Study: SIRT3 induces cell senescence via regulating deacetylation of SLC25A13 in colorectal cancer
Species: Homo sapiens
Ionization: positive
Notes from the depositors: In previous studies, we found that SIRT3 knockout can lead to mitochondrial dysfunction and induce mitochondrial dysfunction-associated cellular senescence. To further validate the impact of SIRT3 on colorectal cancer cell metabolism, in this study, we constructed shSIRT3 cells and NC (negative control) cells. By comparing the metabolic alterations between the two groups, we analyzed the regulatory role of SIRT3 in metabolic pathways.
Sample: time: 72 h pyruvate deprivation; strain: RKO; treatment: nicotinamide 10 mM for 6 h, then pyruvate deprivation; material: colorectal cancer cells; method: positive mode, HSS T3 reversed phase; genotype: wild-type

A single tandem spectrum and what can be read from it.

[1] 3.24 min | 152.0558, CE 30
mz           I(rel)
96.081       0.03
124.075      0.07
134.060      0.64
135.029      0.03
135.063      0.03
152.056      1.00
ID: Ion formula probably C5H6N5O+. The spectrum may be mixed.
